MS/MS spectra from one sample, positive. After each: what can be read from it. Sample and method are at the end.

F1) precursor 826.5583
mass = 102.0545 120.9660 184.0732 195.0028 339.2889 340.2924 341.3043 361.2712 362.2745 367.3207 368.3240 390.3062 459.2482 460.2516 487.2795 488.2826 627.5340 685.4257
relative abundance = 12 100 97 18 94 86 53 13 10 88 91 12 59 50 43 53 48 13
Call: The ion is C45H81NO10P+. This scan alone may not settle the call. It comes off at 3091 s.

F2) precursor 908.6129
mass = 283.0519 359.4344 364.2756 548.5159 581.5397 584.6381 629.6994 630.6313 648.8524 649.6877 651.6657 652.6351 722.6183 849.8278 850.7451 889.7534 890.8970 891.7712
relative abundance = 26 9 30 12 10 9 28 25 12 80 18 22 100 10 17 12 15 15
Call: Ion formula probably C47H89NO13P+. The selected precursor is its M+2 isotope peak. Estimated probability 0.58. It comes off at 3094 s.

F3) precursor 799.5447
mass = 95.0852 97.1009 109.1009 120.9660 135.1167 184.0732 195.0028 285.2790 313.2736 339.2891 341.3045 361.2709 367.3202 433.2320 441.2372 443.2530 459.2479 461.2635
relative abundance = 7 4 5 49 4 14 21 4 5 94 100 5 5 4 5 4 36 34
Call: Ion formula probably C42H81NaO10P+. It comes off at 3095 s.
Fragment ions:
461.2635 = C21H43NaO7P+
459.2479 = C21H41NaO7P+
443.2530 = C21H41NaO6P+
441.2372 = C21H39NaO6P+
433.2320 = C19H39NaO7P+
367.3202 = C23H43O3+
361.2709 = C21H38NaO3+
341.3045 = C21H41O3+
339.2891 = C21H39O3+
313.2736 = C19H37O3+
285.2790 = C18H37O2+
195.0028 = C3H9NaO6P+
184.0732 = C9H12O4+•
109.1009 = C8H13+
97.1009 = C7H13+
95.0852 = C7H11+

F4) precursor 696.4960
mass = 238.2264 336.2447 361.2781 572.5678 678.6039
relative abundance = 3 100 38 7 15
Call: C39H71NO7P+; most likely C39H70NO7P as [M+H]+. No structure assigned. Likely class: Glycerophospholipids. This scan alone may not settle the call. Estimated probability 0.93. It comes off at 3102 s.

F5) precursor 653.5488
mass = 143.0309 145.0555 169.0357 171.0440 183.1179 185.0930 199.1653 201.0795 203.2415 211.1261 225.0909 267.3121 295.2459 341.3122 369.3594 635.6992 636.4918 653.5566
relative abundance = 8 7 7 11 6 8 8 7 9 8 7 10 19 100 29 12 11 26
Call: The ion is C43H73O4+. This scan alone may not settle the call. Much of the strong signal is not assigned to this ion. It comes off at 3107 s.

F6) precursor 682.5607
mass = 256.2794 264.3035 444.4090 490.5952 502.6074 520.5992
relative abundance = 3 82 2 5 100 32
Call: The ion is C40H76NO7+. This scan alone may not settle the call. Much of the strong signal is not assigned to this ion. It comes off at 3139 s.

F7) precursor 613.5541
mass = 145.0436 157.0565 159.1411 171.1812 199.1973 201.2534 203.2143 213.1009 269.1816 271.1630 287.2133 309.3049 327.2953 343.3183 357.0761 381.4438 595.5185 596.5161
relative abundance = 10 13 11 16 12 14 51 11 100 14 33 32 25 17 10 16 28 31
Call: Ion formula probably C41H73O3+. This scan alone may not settle the call. Much of the strong signal is not assigned to this ion. It comes off at 3141 s.

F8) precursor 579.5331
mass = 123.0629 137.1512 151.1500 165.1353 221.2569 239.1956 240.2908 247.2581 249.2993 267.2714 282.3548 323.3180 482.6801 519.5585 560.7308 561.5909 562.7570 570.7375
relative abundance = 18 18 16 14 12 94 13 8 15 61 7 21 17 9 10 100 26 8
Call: The ion is C37H71O4+. This scan alone may not settle the call. It comes off at 3142 s.

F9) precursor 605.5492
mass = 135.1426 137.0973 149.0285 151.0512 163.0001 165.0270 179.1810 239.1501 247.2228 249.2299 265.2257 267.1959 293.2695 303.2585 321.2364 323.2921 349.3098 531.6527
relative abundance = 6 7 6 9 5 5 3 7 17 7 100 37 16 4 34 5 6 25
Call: Ion formula probably C39H73O4+. This scan alone may not settle the call. It comes off at 3147 s.

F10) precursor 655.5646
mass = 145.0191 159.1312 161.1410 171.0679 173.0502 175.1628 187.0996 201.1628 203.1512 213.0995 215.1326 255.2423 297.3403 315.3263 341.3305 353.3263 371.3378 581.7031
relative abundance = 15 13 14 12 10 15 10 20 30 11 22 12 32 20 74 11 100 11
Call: The ion is C43H75O4+. This scan alone may not settle the call. Much of the strong signal is not assigned to this ion. It comes off at 3151 s.

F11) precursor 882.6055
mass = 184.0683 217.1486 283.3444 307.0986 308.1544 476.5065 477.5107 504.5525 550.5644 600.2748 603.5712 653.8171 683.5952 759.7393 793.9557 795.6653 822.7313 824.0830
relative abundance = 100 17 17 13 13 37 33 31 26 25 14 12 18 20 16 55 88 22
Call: Ion formula probably C45H89NO13P+. This ion alone may not settle the call. Much of the strong signal is not assigned to this ion. It comes off at 3152 s.

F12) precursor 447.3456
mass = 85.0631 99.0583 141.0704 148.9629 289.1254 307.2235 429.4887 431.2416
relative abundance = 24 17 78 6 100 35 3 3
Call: Ion formula probably C28H47O4+. Much of the strong signal is not assigned to this ion. It comes off at 3152 s.

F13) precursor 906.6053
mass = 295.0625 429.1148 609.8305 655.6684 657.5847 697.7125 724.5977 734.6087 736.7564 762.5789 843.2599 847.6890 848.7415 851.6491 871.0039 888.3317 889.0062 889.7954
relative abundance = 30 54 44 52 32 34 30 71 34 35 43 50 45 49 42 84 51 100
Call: Ion formula probably C47H89NO13P+. This scan alone may not settle the call. Much of the strong signal is not assigned to this ion. It comes off at 3154 s.

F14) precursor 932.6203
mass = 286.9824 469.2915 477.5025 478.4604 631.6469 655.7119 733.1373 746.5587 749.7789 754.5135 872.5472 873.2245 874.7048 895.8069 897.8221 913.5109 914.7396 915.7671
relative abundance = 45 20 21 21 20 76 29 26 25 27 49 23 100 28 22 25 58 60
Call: Ion formula probably C49H91NO13P+. This scan alone may not settle the call. It comes off at 3155 s.

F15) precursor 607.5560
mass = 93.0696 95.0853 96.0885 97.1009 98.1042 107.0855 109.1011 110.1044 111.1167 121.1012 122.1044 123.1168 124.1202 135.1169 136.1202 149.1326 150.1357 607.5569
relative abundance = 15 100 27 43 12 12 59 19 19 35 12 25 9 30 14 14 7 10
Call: Tentative formulas, best first: C41H71N2O+ (score 0.15, explains 65%). Small ions: 149.1326 C11H17+, 135.1169 C10H15+, 123.1168 C9H15+, 121.1012 C9H13+, 111.1167 C8H15+, 109.1011 C8H13+, 107.0855 C8H11+, 97.1009 C7H13+, 95.0853 C7H11+, 93.0696 C7H9+. It comes off at 3159 s.

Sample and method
Organism: Homo sapiens
Mass spectrometer: LTQ Orbitrap Velos
Preparation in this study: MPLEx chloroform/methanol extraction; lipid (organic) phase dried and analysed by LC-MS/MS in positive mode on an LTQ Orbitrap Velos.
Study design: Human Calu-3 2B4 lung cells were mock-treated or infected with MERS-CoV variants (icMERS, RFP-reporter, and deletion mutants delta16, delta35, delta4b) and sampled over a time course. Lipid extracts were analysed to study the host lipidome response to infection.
Time: 3 hours
Material: Calu-3 2B4 cells
Treatment: icMERS-CoV infection
Method: lipidomics, positive mode
Project: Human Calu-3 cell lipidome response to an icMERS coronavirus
